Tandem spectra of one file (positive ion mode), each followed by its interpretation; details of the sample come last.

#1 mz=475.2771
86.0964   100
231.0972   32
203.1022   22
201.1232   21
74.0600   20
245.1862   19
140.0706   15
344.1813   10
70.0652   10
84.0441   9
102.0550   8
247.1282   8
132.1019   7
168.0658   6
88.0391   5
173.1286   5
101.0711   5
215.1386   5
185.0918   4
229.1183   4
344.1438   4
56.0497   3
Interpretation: C21H39N4O8+; most likely C21H38N4O8 as [M+H]+. No structure assigned. This scan alone may not settle the call. (p = 0.87). tR 4.1 min.
Annotated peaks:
- 70.0652 C4H8N+
- 74.0600 C3H8NO+
- 84.0441 C4H6NO+
- 86.0964 C5H12N+
- 88.0391 C3H6NO2+
- 101.0711 C4H9N2O+
- 102.0550 C4H8NO2+
- 132.1019 C6H14NO2+
- 140.0706 C7H10NO2+
- 168.0658 C8H10NO3+
- 173.1286 C8H17N2O2+
- 185.0918 C8H13N2O3+
- 201.1232 C9H17N2O3+
- 203.1022 C8H15N2O4+
- 215.1386 C10H19N2O3+
- 231.0972 C9H15N2O5+
- 245.1862 C12H25N2O3+
- 247.1282 C10H19N2O5+
- 344.1813 C15H26N3O6+ (loss of C6H13NO2)

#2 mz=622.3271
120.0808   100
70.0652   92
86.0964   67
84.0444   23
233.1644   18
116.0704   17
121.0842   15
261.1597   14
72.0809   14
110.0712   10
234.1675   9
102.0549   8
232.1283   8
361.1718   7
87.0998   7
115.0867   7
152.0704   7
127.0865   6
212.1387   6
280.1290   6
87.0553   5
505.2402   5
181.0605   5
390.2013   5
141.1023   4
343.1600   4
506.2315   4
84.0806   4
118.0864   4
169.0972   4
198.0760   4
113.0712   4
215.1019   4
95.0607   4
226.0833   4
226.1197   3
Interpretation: C29H45N6O9+; most likely C29H44N6O9 as [M+H]+. No structure assigned. What was isolated is the M+1 isotope of that ion. (p = 0.89). tR 4.1 min.

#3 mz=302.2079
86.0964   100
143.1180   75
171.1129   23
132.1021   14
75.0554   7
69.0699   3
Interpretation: Tentatively Gly-Leu-Ile, CCC(C)C(NC(=O)C(CC(C)C)NC(=O)CN)C(=O)O or a related isomer (C14H27N3O4, [M+H]+). (p = 0.50). tR 4.0 min.
Annotated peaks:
- 75.0554 C2H7N2O+
- 86.0964 C5H12N+
- 132.1021 C6H14NO2+ (loss of C8H14N2O2)
- 143.1180 C7H15N2O+ (loss of C7H13NO3)
- 171.1129 C8H15N2O2+ (loss of C6H13NO2)
Structure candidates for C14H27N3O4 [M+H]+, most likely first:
- 17% Gly-Ile-Ile, CCC(C)C(NC(=O)C(NC(=O)CN)C(C)CC)C(=O)O
- 5% Gly-Leu-Ile, CCC(C)C(NC(=O)C(CC(C)C)NC(=O)CN)C(=O)O
- 4% Gly-Ile-Leu, CCC(C)C(NC(=O)CN)C(=O)NC(CC(C)C)C(=O)O
- 74% something else

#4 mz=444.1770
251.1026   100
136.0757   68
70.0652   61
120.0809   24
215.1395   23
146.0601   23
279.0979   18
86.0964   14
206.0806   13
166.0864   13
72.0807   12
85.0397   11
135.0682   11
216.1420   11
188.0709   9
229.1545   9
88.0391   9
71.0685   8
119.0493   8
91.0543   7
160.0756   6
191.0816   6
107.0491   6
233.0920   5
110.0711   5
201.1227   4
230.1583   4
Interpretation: [M+H]+ of C22H25N3O7; probably Tyr-Asp-Phe, NC(Cc1ccc(O)cc1)C(=O)NC(CC(=O)O)C(=O)NC(Cc1ccccc1)C(=O)O or a near isomer. (p = 0.71). tR 3.9 min.
Annotated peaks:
- 70.0652 C4H8N+
- 72.0807 C4H10N+
- 85.0397 C3H5N2O+
- 86.0964 C5H12N+
- 88.0391 C3H6NO2+
- 91.0543 C7H7+
- 107.0491 C7H7O+
- 110.0711 C5H8N3+
- 119.0493 C8H7O+
- 120.0809 C8H10N+
- 135.0682 C8H9NO+•
- 136.0757 C8H10NO+
- 146.0601 C9H8NO+
- 160.0756 C10H10NO+
- 166.0864 C9H12NO2+
- 188.0709 C11H10NO2+
- 191.0816 C10H11N2O2+
- 201.1227 C9H17N2O3+
- 206.0806 C11H12NO3+
- 215.1395 C10H19N2O3+
- 233.0920 C12H13N2O3+
- 251.1026 C12H15N2O4+ (loss of C10H11NO3)
- 279.0979 C13H15N2O5+ (loss of C9H11NO2)
Structure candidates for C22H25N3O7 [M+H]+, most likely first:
- 71% Tyr-Asp-Phe, NC(Cc1ccc(O)cc1)C(=O)NC(CC(=O)O)C(=O)NC(Cc1ccccc1)C(=O)O
- 29% something else

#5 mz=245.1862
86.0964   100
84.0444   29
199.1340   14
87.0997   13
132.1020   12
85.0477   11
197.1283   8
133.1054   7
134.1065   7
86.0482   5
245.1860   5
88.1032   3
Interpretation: [M+H]+ of C12H24N2O3; probably Leucylleucine, CC(C)CC(N)C(=O)NC(CC(C)C)C(=O)O or a near isomer. Class: Carboxylic acids and derivatives. (p = 0.82). tR 3.9 min.
Annotated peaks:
- 84.0444 C4H6NO+ (loss of C8H19NO2)
- 86.0964 C5H12N+ (loss of C7H13NO3)
- 132.1020 C6H14NO2+ (loss of C6H11NO)
- 197.1283 C10H17N2O2+ (loss of C2H8O)
- 245.1860 precursor
Structure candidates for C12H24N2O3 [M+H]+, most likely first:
- 23% Leucylleucine, CC(C)CC(N)C(=O)NC(CC(C)C)C(=O)O
- 11% H-Leu-Ile-OH, CCC(C)C(NC(=O)C(N)CC(C)C)C(=O)O
- 6% H-Ile-Leu-OH, CCC(C)C(N)C(=O)NC(CC(C)C)C(=O)O
- 3% Isoleucylisoleucine, CCC(C)C(N)C(=O)NC(C(=O)O)C(C)CC
- 57% something else

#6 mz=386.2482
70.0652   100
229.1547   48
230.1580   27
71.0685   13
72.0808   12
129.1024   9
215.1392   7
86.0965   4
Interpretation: C18H33N4O5+; most likely C18H32N4O5 as [M+H]+. No structure assigned. What was isolated is the M+1 isotope of that ion. (p = 0.92). tR 3.9 min.

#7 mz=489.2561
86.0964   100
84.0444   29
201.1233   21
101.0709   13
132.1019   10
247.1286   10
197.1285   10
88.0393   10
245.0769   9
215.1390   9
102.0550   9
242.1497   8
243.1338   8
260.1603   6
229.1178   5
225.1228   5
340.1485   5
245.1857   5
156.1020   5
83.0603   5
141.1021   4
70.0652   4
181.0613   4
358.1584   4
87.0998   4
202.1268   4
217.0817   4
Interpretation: C21H37N4O9+; most likely C21H36N4O9 as [M+H]+. No structure assigned. This scan alone may not settle the call. (p = 0.93). tR 4.1 min.
Annotated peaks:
- 70.0652 C4H8N+
- 83.0603 C4H7N2+
- 84.0444 C4H6NO+
- 86.0964 C5H12N+
- 88.0393 C3H6NO2+
- 101.0709 C4H9N2O+
- 102.0550 C4H8NO2+
- 132.1019 C6H14NO2+
- 141.1021 C7H13N2O+
- 156.1020 C8H14NO2+
- 181.0613 C8H9N2O3+
- 197.1285 C10H17N2O2+
- 201.1233 C9H17N2O3+
- 215.1390 C10H19N2O3+
- 225.1228 C11H17N2O3+
- 229.1178 C10H17N2O4+
- 242.1497 C11H20N3O3+
- 243.1338 C11H19N2O4+
- 245.0769 C9H13N2O6+
- 245.1857 C12H25N2O3+
- 247.1286 C10H19N2O5+
- 260.1603 C11H22N3O4+

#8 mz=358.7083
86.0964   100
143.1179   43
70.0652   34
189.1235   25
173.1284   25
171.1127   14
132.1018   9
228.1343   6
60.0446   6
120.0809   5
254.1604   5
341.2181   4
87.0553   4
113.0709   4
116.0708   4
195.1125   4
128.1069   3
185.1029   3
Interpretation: Small ions: 143.1179 C7H15N2O+, 132.1018 C6H14NO2+, 86.0964 C5H12N+, 70.0652 C4H8N+, 60.0446 C2H6NO+. Often a marker: 86.0964 (leucine or isoleucine immonium), 70.0652 (proline immonium); isomers are possible. No confident formula. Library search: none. tR 4.1 min.

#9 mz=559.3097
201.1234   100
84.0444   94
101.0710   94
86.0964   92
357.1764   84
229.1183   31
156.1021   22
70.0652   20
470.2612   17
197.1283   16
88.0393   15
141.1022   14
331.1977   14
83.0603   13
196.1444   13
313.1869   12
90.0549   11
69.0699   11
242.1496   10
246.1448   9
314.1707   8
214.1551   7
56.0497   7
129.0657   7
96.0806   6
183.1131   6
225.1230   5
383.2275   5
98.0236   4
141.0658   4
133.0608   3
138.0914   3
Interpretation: C24H43N6O9+; most likely C24H42N6O9 as [M+H]+. No structure assigned. (p = 0.80). tR 4.0 min.
Annotated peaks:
- 56.0497 C3H6N+
- 69.0699 C5H9+
- 70.0652 C4H8N+
- 83.0603 C4H7N2+
- 84.0444 C4H6NO+
- 86.0964 C5H12N+
- 88.0393 C3H6NO2+
- 90.0549 C3H8NO2+
- 96.0806 C6H10N+
- 98.0236 C4H4NO2+
- 101.0710 C4H9N2O+
- 129.0657 C5H9N2O2+
- 141.0658 C6H9N2O2+
- 141.1022 C7H13N2O+
- 156.1021 C8H14NO2+
- 183.1131 C9H15N2O2+
- 196.1444 C10H18N3O+
- 197.1283 C10H17N2O2+
- 201.1234 C9H17N2O3+
- 214.1551 C10H20N3O2+
- 225.1230 C11H17N2O3+
- 229.1183 C10H17N2O4+
- 242.1496 C11H20N3O3+
- 246.1448 C10H20N3O4+
- 314.1707 C14H24N3O5+
- 331.1977 C14H27N4O5+
- 357.1764 C15H25N4O6+
- 470.2612 C21H36N5O7+ (loss of C3H7NO2)
Structure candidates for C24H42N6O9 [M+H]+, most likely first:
- 10% CC(C)CC(NC(=O)C(N)CC(=O)O)C(=O)NC(CCC(N)=O)C(=O)NC(CC(C)C)C(=O)NC(C)C(=O)O (in silico)
- 90% something else

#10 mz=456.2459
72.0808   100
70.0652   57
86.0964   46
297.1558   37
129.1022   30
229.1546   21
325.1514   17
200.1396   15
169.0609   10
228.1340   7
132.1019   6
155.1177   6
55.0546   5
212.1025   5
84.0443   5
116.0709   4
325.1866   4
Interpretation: C20H34N5O7+; most likely C20H33N5O7 as [M+H]+. No structure assigned. (p = 0.75). tR 4.1 min.
Annotated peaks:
- 55.0546 C4H7+
- 70.0652 C4H8N+
- 72.0808 C4H10N+
- 84.0443 C4H6NO+
- 86.0964 C5H12N+
- 129.1022 C6H13N2O+
- 132.1019 C6H14NO2+
- 155.1177 C8H15N2O+
- 169.0609 C7H9N2O3+
- 200.1396 C9H18N3O2+
- 212.1025 C9H14N3O3+
- 228.1340 C10H18N3O3+
- 229.1546 C11H21N2O3+
- 297.1558 C13H21N4O4+ (loss of C7H13NO3)
- 325.1514 C14H21N4O5+ (loss of C6H13NO2)

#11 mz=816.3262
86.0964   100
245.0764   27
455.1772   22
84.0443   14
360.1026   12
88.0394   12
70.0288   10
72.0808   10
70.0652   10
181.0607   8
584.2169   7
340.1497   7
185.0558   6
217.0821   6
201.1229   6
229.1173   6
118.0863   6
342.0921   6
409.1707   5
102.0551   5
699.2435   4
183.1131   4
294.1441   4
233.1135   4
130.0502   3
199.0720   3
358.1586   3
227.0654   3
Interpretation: Small ions: 118.0863 C5H12NO2+, 88.0394 C3H6NO2+, 86.0964 C5H12N+, 84.0443 C4H6NO+, 72.0808 C4H10N+, 70.0652 C4H8N+, 70.0288 C3H4NO+. Often a marker: 86.0964 (leucine or isoleucine immonium); isomers are possible. No confident formula. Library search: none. tR 4.0 min.

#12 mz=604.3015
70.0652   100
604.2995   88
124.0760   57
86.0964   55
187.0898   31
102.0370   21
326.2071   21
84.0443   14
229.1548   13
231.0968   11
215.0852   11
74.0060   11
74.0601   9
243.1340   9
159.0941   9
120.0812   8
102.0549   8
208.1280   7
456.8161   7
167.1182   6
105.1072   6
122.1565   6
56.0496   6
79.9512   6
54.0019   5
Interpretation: Small ions: 167.1182 C9H15N2O+, 124.0760 C7H10NO+, 120.0812 C8H10N+, 102.0549 C4H8NO2+, 86.0964 C5H12N+, 84.0443 C4H6NO+, 74.0601 C3H8NO+, 70.0652 C4H8N+, 56.0496 C3H6N+. Often a marker: 86.0964 (leucine or isoleucine immonium), 70.0652 (proline immonium); isomers are possible. No confident formula. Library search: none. tR 4.1 min.

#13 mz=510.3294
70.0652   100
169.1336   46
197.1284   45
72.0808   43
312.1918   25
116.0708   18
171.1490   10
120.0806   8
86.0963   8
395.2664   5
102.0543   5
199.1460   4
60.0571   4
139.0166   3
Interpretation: [M+H]+ of C25H43N5O6; probably CC(C)C(N)C(=O)NC(C(=O)N1CCCC1C(=O)NC(C(=O)N1CCCC1C(=O)O)C(C)C)C(C)C or a near isomer. (p = 0.73). tR 4.0 min.
Annotated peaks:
- 70.0652 C4H8N+
- 72.0808 C4H10N+
- 86.0963 C5H12N+
- 102.0543 C4H8NO2+
- 116.0708 C5H10NO2+
- 120.0806 C8H10N+
- 169.1336 C9H17N2O+
- 171.1490 C9H19N2O+
- 197.1284 C10H17N2O2+
- 312.1918 C15H26N3O4+ (loss of C10H18N2O2)
Structure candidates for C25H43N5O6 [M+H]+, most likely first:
- 73% CC(C)C(N)C(=O)NC(C(=O)N1CCCC1C(=O)NC(C(=O)N1CCCC1C(=O)O)C(C)C)C(C)C
- 27% something else

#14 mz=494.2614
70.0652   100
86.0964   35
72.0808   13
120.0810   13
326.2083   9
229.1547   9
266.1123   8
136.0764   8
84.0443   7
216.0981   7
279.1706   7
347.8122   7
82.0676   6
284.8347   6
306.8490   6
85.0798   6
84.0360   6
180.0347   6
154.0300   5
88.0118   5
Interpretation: C23H36N5O7+; most likely C23H35N5O7 as [M+H]+. No structure assigned. Class: Polypeptides. This scan alone may not settle the call. (p = 0.89). tR 4.2 min.
Annotated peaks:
- 70.0652 C4H8N+
- 72.0808 C4H10N+
- 84.0443 C4H6NO+
- 86.0964 C5H12N+
- 120.0810 C8H10N+
- 136.0764 C8H10NO+
- 216.0981 C8H14N3O4+
- 229.1547 C11H21N2O3+
- 279.1706 C15H23N2O3+
- 326.2083 C16H28N3O4+ (loss of C7H8N2O3)

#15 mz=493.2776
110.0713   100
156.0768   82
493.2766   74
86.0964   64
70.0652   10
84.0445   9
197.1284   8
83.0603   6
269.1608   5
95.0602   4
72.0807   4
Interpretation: Best ion formula, uncertain: C23H37N6O6+. (p = 0.54). tR 4.0 min.
Annotated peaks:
- 70.0652 C4H8N+
- 83.0603 C4H7N2+
- 84.0445 C4H6NO+
- 86.0964 C5H12N+
- 95.0602 C5H7N2+
- 110.0713 C5H8N3+
- 156.0768 C6H10N3O2+
- 197.1284 C10H17N2O2+
- 269.1608 C12H21N4O3+
- 493.2766 precursor

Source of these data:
Sample origin: Homo sapiens
Instrument: Q Exactive
Sample: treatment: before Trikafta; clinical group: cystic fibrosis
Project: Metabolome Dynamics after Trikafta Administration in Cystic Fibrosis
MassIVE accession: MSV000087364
